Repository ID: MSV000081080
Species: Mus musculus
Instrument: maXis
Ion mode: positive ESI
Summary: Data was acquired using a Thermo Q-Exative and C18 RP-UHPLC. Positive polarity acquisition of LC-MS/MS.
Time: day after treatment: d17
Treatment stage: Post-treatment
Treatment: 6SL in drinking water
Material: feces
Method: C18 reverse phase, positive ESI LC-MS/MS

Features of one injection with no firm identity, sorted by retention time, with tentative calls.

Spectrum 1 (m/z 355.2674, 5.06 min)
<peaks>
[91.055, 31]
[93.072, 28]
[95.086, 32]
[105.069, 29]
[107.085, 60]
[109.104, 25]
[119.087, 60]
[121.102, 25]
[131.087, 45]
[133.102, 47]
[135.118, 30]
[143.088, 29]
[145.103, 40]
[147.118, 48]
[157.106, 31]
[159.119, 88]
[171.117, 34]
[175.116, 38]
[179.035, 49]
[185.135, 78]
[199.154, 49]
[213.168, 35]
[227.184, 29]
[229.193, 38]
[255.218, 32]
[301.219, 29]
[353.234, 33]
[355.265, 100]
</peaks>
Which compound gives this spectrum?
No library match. No confident formula. Fragments with one fitting formula: 121.102 C9H13+, 107.085 C8H11+, 105.069 C8H9+, 95.086 C7H11+, 91.055 C7H7+.

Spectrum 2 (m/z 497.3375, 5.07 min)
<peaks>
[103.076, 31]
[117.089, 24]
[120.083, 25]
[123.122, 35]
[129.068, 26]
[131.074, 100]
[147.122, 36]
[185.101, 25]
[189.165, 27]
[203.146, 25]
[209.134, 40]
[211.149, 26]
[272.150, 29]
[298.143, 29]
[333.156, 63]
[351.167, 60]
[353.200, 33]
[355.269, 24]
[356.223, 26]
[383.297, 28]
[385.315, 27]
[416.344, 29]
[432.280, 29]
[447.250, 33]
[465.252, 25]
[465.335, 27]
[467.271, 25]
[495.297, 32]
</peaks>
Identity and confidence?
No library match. No confident formula. Fragments with one fitting formula: 103.076 C5H11O2+.

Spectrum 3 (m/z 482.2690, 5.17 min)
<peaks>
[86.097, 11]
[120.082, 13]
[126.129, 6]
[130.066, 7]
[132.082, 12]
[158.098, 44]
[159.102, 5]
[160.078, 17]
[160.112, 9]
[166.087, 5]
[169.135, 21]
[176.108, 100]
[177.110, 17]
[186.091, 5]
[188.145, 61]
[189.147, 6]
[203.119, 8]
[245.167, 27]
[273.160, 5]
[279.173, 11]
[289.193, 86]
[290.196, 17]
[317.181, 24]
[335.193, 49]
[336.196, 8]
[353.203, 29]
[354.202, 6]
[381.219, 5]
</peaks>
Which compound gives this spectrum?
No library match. No confident formula. Fragments with one fitting formula: 166.087 C9H12NO2+, 160.112 C11H14N+, 86.097 C5H12N+.

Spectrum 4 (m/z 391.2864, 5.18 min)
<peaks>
[95.086, 24] C7H11+
[105.071, 24] C8H9+
[107.085, 24] C8H11+
[119.087, 14]
[121.101, 23] C9H13+
[131.086, 19] C10H11+
[133.102, 41]
[135.116, 20] C10H15+
[145.102, 20]
[147.117, 24] C11H15+
[159.119, 62]
[161.133, 18] C12H17+
[163.112, 14]
[173.135, 23]
[177.128, 15] C12H17O+
[185.133, 25] C14H17+
[193.125, 14]
[197.136, 14]
[199.150, 23]
[213.164, 33] C16H21+
[235.168, 15] C15H23O2+
[273.187, 13]
[335.246, 15]
[337.257, 42]
[353.251, 15]
[355.265, 100] C24H35O2+ (loss of 2 H2O)
[356.269, 17]
[373.273, 13] C24H37O3+ (loss of H2O)
</peaks>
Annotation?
Ion C24H39O4+, likely [M+H]+ of C24H38O4; structure open. Class: Steroids and steroid derivatives. Confidence 0.76.
Possible structures for C24H38O4 [M+H]+ (probability): 6% 3beta,6beta-Dihydroxychol-4-en-24-oic Acid, CC(CCC(=O)O)C1CCC2C3CC(O)C4=CC(O)CCC4(C)C3CCC12C; 6% 3beta,7beta-Dihydroxychol-5-en-24-oic Acid, CC(CCC(=O)O)C1CCC2C3C(O)C=C4CC(O)CCC4(C)C3CCC12C; 88% none of these

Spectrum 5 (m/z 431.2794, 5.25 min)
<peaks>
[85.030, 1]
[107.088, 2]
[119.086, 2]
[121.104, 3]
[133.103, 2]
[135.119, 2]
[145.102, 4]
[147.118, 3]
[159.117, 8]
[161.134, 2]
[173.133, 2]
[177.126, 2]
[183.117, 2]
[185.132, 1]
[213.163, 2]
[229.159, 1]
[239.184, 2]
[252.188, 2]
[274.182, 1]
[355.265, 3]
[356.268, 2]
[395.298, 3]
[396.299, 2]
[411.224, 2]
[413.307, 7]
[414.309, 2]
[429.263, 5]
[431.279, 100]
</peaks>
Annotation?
Ion formula probably C26H39O5+.

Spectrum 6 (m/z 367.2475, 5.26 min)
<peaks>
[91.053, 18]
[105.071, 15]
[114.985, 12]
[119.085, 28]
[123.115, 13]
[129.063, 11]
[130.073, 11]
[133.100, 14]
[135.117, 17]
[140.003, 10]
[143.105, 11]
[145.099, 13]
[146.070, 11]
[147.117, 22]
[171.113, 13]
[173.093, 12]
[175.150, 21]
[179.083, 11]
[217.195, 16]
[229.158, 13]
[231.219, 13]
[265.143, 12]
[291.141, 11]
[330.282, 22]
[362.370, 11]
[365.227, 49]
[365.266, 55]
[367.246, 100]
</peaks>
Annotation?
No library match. No confident formula. Fragments with one fitting formula: 147.117 C11H15+, 135.117 C10H15+, 133.100 C10H13+, 119.085 C9H11+, 91.053 C7H7+.

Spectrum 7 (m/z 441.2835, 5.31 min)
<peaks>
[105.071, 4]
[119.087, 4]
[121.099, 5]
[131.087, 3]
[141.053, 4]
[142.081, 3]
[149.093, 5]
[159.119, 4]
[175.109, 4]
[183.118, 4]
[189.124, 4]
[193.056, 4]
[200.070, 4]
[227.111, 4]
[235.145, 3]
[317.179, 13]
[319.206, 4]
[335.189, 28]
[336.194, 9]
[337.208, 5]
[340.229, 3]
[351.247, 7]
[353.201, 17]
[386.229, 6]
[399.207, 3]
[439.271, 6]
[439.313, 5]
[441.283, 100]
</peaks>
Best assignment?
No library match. No confident formula.

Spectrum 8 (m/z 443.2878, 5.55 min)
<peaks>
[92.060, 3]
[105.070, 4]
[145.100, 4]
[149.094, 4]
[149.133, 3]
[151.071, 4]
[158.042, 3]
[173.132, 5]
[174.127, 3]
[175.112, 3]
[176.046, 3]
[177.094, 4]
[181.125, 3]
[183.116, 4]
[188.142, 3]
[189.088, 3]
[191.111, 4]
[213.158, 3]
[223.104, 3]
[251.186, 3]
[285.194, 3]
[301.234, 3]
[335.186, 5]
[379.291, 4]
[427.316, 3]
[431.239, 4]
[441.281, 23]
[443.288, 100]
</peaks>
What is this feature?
Ion formula probably C24H40N2NaO4+. A better scan would help confirm this.

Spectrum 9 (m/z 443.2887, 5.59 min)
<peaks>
[85.028, 5] C4H5O2+
[86.030, 1]
[95.085, 1] C7H11+
[109.103, 1]
[121.102, 1] C9H13+
[144.102, 2] C7H14NO2+
[145.105, 1]
[153.099, 3] C6H14N2NaO+
[161.135, 1]
[163.147, 1] C12H19+
[173.135, 1]
[181.093, 1]
[187.144, 1] C9H19N2O2+
[189.164, 1] C14H21+
[230.130, 1] C15H18O2+•
[235.106, 2] C10H16N2NaO3+
[245.227, 1] C18H29+
[255.161, 1]
[263.237, 1] C18H31O+
[275.137, 1] C13H20N2NaO3+
[425.278, 1] C24H38N2NaO3+ (loss of H2O)
[426.274, 1]
[429.230, 1]
[441.279, 2]
[443.288, 100] C24H40N2NaO4+ precursor
</peaks>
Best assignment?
Ion formula probably C24H40N2NaO4+. A better scan would help confirm this. Confidence 0.72.

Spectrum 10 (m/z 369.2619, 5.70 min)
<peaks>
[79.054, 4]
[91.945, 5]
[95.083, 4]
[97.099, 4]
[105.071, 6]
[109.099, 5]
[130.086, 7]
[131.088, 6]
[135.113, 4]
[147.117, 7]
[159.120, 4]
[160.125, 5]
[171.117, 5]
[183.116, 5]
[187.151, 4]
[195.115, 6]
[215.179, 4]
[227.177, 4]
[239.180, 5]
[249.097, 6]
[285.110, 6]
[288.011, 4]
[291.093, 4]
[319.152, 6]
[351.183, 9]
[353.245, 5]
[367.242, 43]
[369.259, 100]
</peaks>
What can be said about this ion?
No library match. No confident formula. Fragments with one fitting formula: 171.117 C13H15+, 147.117 C11H15+, 79.054 C6H7+.

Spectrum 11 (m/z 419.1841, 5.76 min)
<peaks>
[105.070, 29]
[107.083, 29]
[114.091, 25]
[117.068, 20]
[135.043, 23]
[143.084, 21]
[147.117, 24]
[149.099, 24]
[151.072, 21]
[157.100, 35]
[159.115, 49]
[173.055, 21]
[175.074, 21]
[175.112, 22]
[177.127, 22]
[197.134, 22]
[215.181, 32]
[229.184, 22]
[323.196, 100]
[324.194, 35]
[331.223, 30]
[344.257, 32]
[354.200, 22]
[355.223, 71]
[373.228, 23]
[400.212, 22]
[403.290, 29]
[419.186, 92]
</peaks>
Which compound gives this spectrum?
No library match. No confident formula. Fragments with one fitting formula: 173.055 C6H9N2O4+, 157.100 C12H13+, 147.117 C11H15+, 105.070 C8H9+.

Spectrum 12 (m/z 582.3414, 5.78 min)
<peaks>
[95.084, 2]
[107.086, 2]
[119.088, 2]
[125.094, 3]
[128.048, 6] C9H6N+
[135.118, 3]
[145.101, 4] C11H13+
[146.060, 100] C9H8NO+
[147.062, 11]
[148.065, 3]
[149.132, 2]
[161.134, 2]
[162.054, 8] C9H8NO2+
[174.055, 47] C10H8NO2+
[175.060, 7]
[190.051, 5] C10H8NO3+
[192.066, 39] C10H10NO3+
[193.068, 7]
[194.069, 3]
[207.105, 2]
[207.139, 3]
[215.174, 3]
[355.264, 5] C24H35O2+
[357.276, 3]
[373.269, 2]
[445.231, 2]
[447.238, 2]
[580.361, 4]
</peaks>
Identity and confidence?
Ion C34H48NO7+, likely [M+H]+ of C34H47NO7; structure open. Class: Steroids and steroid derivatives. A better scan would help confirm this. Confidence 0.88.
Possible structures for C34H47NO7 [M+H]+ (probability): 13% CC(CCC(=O)O)C1CCC2C3C(O)CC4CC(OC(=O)CC5C(=O)Nc6ccccc65)CCC4(C)C3CC(O)C12C (in silico); 87% none of these

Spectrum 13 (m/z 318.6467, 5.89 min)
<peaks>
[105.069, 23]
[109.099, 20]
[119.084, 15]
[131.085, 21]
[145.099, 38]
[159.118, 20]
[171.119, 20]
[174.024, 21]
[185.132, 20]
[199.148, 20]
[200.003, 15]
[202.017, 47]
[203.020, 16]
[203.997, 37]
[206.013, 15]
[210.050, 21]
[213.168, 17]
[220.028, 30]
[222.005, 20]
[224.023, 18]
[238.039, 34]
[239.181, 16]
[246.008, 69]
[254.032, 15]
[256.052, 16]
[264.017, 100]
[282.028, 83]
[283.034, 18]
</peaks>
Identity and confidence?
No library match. No confident formula.

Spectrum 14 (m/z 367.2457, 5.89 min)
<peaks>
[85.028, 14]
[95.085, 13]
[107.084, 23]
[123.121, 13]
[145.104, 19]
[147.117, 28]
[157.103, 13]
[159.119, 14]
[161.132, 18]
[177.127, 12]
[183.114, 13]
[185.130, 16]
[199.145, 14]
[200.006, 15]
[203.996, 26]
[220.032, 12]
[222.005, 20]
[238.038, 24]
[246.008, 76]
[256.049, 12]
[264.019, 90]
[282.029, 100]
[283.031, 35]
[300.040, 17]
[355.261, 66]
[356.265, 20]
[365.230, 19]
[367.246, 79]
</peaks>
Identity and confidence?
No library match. No confident formula. Fragments with one fitting formula: 161.132 C12H17+, 147.117 C11H15+, 95.085 C7H11+, 85.028 C4H5O2+.

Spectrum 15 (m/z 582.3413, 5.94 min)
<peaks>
[95.085, 4] C7H11+
[121.102, 2]
[128.051, 4]
[131.085, 3]
[132.044, 2]
[133.102, 2]
[146.060, 100] C9H8NO+
[147.063, 13]
[147.117, 2]
[159.116, 3]
[161.134, 4]
[162.056, 11] C9H8NO2+
[163.058, 4]
[171.124, 3]
[174.055, 50] C10H8NO2+
[175.060, 5]
[190.050, 7] C10H8NO3+
[192.066, 43] C10H10NO3+
[193.068, 6]
[208.060, 10] C10H10NO4+
[209.068, 3]
[213.166, 2]
[319.241, 3]
[337.254, 4]
[355.262, 12] C24H35O2+
[356.267, 3]
[357.277, 5] C24H37O2+
[541.247, 2]
</peaks>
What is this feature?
Ion formula probably C34H48NO7+. A better scan would help confirm this. Confidence 0.71.

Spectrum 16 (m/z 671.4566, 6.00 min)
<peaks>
[103.075, 14] C5H11O2+
[113.096, 8] C7H13O+
[117.090, 16]
[121.103, 11]
[131.070, 100] C6H11O3+
[132.072, 14]
[147.113, 9]
[153.097, 8]
[159.124, 11]
[173.136, 8]
[184.091, 9]
[214.141, 11]
[248.166, 9]
[277.177, 11]
[300.126, 9]
[335.199, 10] C23H27O2+
[344.099, 9]
[347.220, 11] C21H31O4+
[349.241, 10]
[357.195, 17]
[363.133, 11]
[369.188, 8] C19H29O7+
[441.052, 9]
[477.338, 9]
[479.290, 9]
[617.380, 11]
[669.418, 9]
[669.455, 10]
</peaks>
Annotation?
Ion formula probably C33H67O13+. A better scan would help confirm this. Confidence 0.75.
Possible structures for C33H66O13 [M+H]+ (probability): 11% CC(O)COC(C)COC(C)COC(C)COC(C)COC(C)COC(C)COC(C)COC(C)COC(C)COCCC(=O)O; 89% none of these

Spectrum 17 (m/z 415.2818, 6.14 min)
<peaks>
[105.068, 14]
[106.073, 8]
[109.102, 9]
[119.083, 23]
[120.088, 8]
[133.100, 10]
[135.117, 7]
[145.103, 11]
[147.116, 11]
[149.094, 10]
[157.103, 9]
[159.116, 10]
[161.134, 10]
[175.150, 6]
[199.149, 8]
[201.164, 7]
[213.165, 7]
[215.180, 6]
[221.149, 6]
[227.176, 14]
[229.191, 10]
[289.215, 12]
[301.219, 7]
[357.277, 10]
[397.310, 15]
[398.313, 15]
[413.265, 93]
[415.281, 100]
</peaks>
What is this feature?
Ion formula C24H40NaO4+; adduct and structure open.

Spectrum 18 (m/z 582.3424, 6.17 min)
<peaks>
[128.049, 3]
[145.102, 2]
[146.060, 100] C9H8NO+
[147.063, 8]
[147.117, 3]
[159.116, 4]
[161.130, 2]
[174.055, 55] C10H8NO2+
[175.058, 7]
[181.123, 2]
[185.133, 2]
[192.066, 63] C10H10NO3+
[193.069, 9]
[199.148, 2]
[201.162, 2]
[209.132, 2]
[213.165, 2]
[227.143, 3]
[227.178, 3]
[229.158, 2]
[245.155, 8] C16H21O2+
[247.169, 3]
[255.210, 2]
[273.186, 2]
[337.250, 2]
[355.263, 63] C24H35O2+
[356.266, 15]
[357.274, 3]
</peaks>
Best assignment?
Ion C34H48NO7+, likely [M+H]+ of C34H47NO7; structure open. Class: Steroids and steroid derivatives. A better scan would help confirm this. Confidence 0.91.
Possible structures for C34H47NO7 [M+H]+ (probability): 15% CC(CCC(=O)O)C1CCC2C3C(O)CC4CC(OC(=O)CC5C(=O)Nc6ccccc65)CCC4(C)C3CC(O)C12C (in silico); 85% none of these

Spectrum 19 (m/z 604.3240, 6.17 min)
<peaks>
[146.060, 2]
[174.054, 3]
[181.128, 1]
[192.065, 1]
[205.163, 2]
[214.017, 1]
[214.048, 100] C10H9NNaO3+
[215.051, 12]
[216.053, 2]
[232.058, 1]
[266.036, 1]
[273.217, 1]
[289.220, 1]
[355.263, 2]
[357.275, 2]
[358.277, 1]
[413.267, 29]
[414.268, 8]
[415.269, 2]
[431.277, 3]
[432.281, 1]
[434.284, 1]
[447.238, 3]
[449.253, 2]
[465.225, 1]
[601.322, 1]
[602.296, 1]
[604.324, 57] C34H47NNaO7+ precursor
</peaks>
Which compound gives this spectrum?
Ion formula probably C34H47NNaO7+. Confidence 0.64.
Possible structures for C34H47NO7 [M+Na]+ (probability): 23% CC(CCC(=O)O)C1CCC2C3C(O)CC4CC(OC(=O)CC5C(=O)Nc6ccccc65)CCC4(C)C3CC(O)C12C (in silico); 77% none of these
